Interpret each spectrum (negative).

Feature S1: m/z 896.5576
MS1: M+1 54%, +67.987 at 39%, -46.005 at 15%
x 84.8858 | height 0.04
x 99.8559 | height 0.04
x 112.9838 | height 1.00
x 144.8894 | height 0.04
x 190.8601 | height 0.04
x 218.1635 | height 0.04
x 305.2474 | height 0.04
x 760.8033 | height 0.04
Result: Ion formula probably C48H83NO12P-. Another ion of the same compound would help confirm this. Much of the strong signal is not assigned to this ion. It comes off at 596 s. CE 25.

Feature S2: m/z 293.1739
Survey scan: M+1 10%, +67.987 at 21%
x 89.0227 | height 0.10
x 93.9740 | height 0.06
x 102.8949 | height 0.06
x 157.0094 | height 0.09
x 220.1440 | height 0.18
x 221.1525 | height 0.73 | annotation C14H21O2-
x 236.0788 | height 0.09
x 236.1037 | height 1.00 | annotation C13H16O4-•
x 249.1854 | height 0.08
x 293.1752 | height 0.59 | annotation C17H25O4- precursor
Result: C17H25O4-; most likely C17H26O4 as [M-H]-. No structure assigned. This scan alone may not settle the call. It comes off at 711 s. CE 25.

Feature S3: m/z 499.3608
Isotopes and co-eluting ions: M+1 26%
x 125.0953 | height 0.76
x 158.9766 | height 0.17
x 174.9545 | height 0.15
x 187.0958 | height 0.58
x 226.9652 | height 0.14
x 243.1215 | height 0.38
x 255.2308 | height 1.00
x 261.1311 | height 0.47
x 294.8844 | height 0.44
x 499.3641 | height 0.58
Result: Formula candidates: C22H52N4O6P- 0.41. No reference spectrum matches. It comes off at 362 s. CE 25.

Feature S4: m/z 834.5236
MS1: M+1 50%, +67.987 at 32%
x 152.9942 | height 0.10 | annotation C3H6O5P-
x 281.2463 | height 0.33 | annotation C18H33O2-
x 283.2633 | height 0.20
x 305.2461 | height 1.00 | annotation C20H33O2-
x 419.2543 | height 0.14 | annotation C21H40O6P-
x 437.2661 | height 0.07 | annotation C28H37O4-
x 458.2655 | height 0.04
x 478.2914 | height 0.05
x 747.4990 | height 0.07
x 766.5344 | height 0.47
Result: C46H77NO10P-; most likely C46H78NO10P as [M-H]-. No structure assigned. Likely class: Glycerophospholipids. This scan alone may not settle the call. It comes off at 597 s. CE 25.

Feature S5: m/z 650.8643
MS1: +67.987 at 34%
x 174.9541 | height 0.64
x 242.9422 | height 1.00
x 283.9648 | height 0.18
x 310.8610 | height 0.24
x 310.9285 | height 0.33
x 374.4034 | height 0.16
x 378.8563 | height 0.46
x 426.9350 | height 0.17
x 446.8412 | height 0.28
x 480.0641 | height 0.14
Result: Reads as inorganic or metal-containing ion. It comes off at 409 s. CE 25.

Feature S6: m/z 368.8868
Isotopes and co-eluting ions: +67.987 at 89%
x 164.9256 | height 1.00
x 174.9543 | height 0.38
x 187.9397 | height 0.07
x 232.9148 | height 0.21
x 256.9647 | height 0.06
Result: Reads as inorganic or metal-containing ion. It comes off at 788 s. CE 25.

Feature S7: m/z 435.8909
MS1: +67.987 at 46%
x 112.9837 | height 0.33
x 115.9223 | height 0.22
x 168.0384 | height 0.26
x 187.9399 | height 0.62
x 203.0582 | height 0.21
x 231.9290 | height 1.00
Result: Reads as inorganic or metal-containing ion. It comes off at 344 s. CE 25.

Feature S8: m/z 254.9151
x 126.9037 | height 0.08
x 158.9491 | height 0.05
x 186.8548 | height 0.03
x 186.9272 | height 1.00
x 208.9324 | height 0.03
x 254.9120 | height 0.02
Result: Reads as inorganic or metal-containing ion. The spectrum may be mixed. It comes off at 690 s. CE 25.

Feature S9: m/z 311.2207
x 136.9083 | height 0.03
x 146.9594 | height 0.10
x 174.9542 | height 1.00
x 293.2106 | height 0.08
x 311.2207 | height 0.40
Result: Ion formula probably C18H31O4-. Much of the strong signal is not assigned to this ion. The spectrum may be mixed. It comes off at 511 s. CE 25.

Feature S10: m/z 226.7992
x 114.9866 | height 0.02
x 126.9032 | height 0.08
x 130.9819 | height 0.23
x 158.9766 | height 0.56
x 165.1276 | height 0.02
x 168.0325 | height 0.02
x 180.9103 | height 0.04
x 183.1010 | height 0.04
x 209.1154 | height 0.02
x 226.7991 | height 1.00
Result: Reads as inorganic or metal-containing ion. It comes off at 619 s. CE 25.

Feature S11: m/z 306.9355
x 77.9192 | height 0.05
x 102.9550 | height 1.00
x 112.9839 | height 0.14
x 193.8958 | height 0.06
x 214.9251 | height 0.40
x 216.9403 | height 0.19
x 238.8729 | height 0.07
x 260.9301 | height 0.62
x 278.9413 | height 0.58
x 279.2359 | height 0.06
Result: Reads as inorganic or metal-containing ion. The spectrum may be mixed. It comes off at 458 s. CE 25.

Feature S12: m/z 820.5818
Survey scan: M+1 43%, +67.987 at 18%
x 227.1782 | height 0.37 | annotation C17H23-
x 283.2623 | height 0.15 | annotation C18H35O2-
x 303.2309 | height 1.00 | annotation C20H31O2-
x 311.2929 | height 0.40 | annotation C20H39O2-
x 329.2461 | height 0.74 | annotation C22H33O2-
x 337.3087 | height 0.27 | annotation C22H41O2-
x 357.2777 | height 0.25 | annotation C24H37O2-
x 362.8107 | height 0.13
x 591.7270 | height 0.15
x 820.5807 | height 0.51 | annotation C47H83NO8P- precursor
Result: A weak lead: PE 42:5, C47H84NO8P, [M-H]-. It comes off at 703 s. CE 25.

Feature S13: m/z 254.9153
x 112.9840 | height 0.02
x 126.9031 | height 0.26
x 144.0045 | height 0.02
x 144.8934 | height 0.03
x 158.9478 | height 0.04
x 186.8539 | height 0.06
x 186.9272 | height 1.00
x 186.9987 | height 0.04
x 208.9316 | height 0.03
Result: Reads as inorganic or metal-containing ion. The spectrum may be mixed. It comes off at 905 s. CE 25.

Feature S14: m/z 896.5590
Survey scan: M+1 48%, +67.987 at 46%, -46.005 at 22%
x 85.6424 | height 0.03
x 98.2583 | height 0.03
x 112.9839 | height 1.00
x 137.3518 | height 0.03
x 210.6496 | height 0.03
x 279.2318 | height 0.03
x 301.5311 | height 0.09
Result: Ion formula probably C48H83NO12P-. Another ion of the same compound would help confirm this. Much of the strong signal is not assigned to this ion. It comes off at 580 s. CE 25.

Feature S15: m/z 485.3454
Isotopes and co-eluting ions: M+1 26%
x 83.0484 | height 0.25
x 110.9187 | height 0.20
x 111.0797 | height 1.00
x 173.0803 | height 0.64 | annotation C8H13O4-
x 198.8876 | height 0.21
x 229.1059 | height 0.62 | annotation C11H17O5-
x 247.1179 | height 0.57
x 255.2317 | height 1.00 | annotation C16H31O2-
x 485.3469 | height 0.46 | annotation C27H49O7- precursor
Result: Ion formula C27H49O7-; adduct and structure open. Likely class: Glycerolipids. It comes off at 708 s. CE 25.

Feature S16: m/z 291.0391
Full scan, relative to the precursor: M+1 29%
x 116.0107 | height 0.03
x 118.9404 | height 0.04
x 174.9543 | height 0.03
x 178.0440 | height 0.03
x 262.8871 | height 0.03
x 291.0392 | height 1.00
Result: Reads as inorganic or metal-containing ion. It comes off at 472 s. CE 25.

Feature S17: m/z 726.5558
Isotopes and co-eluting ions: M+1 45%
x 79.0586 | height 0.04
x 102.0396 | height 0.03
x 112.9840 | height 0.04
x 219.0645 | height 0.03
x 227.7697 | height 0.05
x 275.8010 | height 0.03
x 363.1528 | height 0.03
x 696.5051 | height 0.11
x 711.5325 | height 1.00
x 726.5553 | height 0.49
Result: Formula candidates: C45H77NO4P- 0.31. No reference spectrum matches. It comes off at 810 s. CE 25.

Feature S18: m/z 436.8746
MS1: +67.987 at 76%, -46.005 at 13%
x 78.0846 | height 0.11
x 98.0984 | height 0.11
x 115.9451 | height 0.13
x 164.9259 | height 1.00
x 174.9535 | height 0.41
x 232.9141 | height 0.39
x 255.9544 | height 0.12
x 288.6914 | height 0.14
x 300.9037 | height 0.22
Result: Reads as inorganic or metal-containing ion. It comes off at 739 s. CE 25.

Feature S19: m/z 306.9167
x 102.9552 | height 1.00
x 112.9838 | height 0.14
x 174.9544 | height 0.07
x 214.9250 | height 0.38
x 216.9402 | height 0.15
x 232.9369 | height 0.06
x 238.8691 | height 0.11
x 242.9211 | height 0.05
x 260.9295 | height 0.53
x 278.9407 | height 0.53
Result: Reads as inorganic or metal-containing ion. The spectrum may be mixed. It comes off at 351 s. CE 25.

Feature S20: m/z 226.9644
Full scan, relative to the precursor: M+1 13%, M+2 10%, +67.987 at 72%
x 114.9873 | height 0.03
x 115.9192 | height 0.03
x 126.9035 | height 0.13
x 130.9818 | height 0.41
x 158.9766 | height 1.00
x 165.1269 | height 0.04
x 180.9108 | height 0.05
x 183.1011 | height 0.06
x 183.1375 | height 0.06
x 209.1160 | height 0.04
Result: Reads as inorganic or metal-containing ion. It comes off at 878 s. CE 25.

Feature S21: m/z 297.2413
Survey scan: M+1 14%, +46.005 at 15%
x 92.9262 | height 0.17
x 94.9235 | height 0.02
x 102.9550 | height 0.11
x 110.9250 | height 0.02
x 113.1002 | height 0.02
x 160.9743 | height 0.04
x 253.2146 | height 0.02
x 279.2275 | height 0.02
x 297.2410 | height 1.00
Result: Reads as inorganic or metal-containing ion. It comes off at 903 s. CE 25.

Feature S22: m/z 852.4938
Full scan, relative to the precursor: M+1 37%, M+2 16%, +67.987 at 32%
x 112.9838 | height 0.09
x 255.2306 | height 0.37 | annotation C16H31O2-
x 281.2467 | height 1.00 | annotation C18H33O2-
x 452.2786 | height 0.05
x 716.5201 | height 0.75
x 784.5040 | height 0.16
x 842.2651 | height 0.04
Result: A weak lead: PE 36:4, C41H74NO8P, [M+CF3COO]-. Another ion of the same compound would help confirm this. It comes off at 629 s. CE 25.

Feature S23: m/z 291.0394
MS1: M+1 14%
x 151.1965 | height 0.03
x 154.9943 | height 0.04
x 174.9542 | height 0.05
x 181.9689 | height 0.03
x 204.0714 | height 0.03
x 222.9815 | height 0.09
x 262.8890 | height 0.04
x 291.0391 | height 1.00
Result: Reads as inorganic or metal-containing ion. It comes off at 656 s. CE 25.

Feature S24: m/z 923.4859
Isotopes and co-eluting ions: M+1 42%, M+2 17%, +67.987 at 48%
x 112.9847 | height 0.09 | annotation C2H2NaO4-
x 152.9946 | height 0.08
x 241.0112 | height 0.14
x 255.2319 | height 0.17 | annotation C16H31O2-
x 301.2166 | height 0.16
x 391.2236 | height 0.13
x 553.2785 | height 0.12
x 566.9623 | height 0.07
x 833.0528 | height 0.07
x 855.4989 | height 1.00 | annotation C45H76O13P-
Result: A weak lead: PI 36:5, C45H77O13P, [M-H+HCOONa]-. Another ion of the same compound would help confirm this. It comes off at 427 s. CE 25.

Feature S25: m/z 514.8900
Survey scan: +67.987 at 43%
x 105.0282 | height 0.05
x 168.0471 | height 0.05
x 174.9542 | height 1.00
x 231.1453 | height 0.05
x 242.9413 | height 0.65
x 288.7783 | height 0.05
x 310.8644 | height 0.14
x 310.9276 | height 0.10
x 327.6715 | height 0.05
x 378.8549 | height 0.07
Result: Reads as inorganic or metal-containing ion. It comes off at 461 s. CE 25.

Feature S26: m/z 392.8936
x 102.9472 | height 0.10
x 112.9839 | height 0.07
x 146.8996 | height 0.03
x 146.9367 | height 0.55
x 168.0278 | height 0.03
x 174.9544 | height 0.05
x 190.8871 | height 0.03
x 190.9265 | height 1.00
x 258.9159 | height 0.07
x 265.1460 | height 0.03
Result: Reads as inorganic or metal-containing ion. The spectrum may be mixed. It comes off at 739 s. CE 25.

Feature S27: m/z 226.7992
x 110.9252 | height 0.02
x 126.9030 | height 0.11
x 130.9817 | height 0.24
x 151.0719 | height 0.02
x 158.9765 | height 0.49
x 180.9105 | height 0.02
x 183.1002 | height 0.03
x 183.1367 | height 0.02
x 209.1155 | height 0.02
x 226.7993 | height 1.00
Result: Reads as inorganic or metal-containing ion. It comes off at 751 s. CE 25.

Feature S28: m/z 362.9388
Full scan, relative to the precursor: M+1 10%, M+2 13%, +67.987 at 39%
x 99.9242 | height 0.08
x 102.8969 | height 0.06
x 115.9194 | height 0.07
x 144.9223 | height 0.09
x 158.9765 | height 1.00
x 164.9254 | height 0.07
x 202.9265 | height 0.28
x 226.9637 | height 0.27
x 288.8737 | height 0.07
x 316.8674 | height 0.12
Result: Reads as inorganic or metal-containing ion. It comes off at 674 s. CE 25.

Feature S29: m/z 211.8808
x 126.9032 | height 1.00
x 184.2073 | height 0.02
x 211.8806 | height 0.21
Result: Reads as inorganic or metal-containing ion. It comes off at 333 s. CE 25.

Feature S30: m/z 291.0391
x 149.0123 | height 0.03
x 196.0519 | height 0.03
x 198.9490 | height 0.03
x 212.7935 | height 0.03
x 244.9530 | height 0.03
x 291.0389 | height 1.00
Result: Reads as inorganic or metal-containing ion. It comes off at 541 s. CE 25.

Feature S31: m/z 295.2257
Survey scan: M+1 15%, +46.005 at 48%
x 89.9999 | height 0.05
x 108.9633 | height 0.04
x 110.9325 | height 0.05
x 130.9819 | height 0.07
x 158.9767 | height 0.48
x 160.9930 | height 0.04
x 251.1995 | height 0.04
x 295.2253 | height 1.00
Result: Ion formula C18H31O3-; adduct and structure open. Possibly formed in the source. It comes off at 629 s. CE 25.

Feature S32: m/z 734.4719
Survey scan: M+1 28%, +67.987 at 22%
x 227.1995 | height 0.81 | annotation C14H27O2-
x 283.2405 | height 0.31 | annotation C21H31-
x 327.2304 | height 1.00 | annotation C22H31O2-
x 512.8657 | height 0.18
x 608.2733 | height 0.16
x 734.4716 | height 0.27 | annotation C41H69NO8P- precursor
Result: A weak lead: PE 36:6, C41H70NO8P, [M-H]-. It comes off at 470 s. CE 25.

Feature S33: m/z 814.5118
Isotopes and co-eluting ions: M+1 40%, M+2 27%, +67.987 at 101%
x 168.0396 | height 0.06
x 176.9671 | height 0.07
x 255.2308 | height 0.43 | annotation C16H31O2-
x 257.2262 | height 0.15 | annotation C19H29-
x 276.0819 | height 0.06
x 301.2150 | height 1.00 | annotation C20H29O2-
x 480.3047 | height 0.13
x 585.2769 | height 0.08
x 764.5155 | height 0.54
Result: Ion formula probably C44H78ClNO8P-. Likely class: Glycerophospholipids. It comes off at 495 s. CE 25.

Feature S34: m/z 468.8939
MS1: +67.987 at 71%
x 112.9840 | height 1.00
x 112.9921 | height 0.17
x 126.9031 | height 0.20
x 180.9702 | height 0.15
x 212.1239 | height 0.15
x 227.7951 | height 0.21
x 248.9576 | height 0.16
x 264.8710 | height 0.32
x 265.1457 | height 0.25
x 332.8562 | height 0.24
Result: Reads as inorganic or metal-containing ion. It comes off at 739 s. CE 25.

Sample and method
Organism: Mus musculus
Acquired on: Thermo Q Exactive Plus Orbitrap
Study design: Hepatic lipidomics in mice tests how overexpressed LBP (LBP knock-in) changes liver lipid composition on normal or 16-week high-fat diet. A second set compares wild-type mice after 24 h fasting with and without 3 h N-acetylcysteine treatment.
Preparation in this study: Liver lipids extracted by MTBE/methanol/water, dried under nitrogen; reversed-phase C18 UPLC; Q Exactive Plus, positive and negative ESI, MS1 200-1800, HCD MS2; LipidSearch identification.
Method: negative mode, reversed phase C18
Time: 16 weeks
Treatment: normal diet
Genotype: LBP overexpression knock-in (LBP KI/KI)
Material: liver
Dataset: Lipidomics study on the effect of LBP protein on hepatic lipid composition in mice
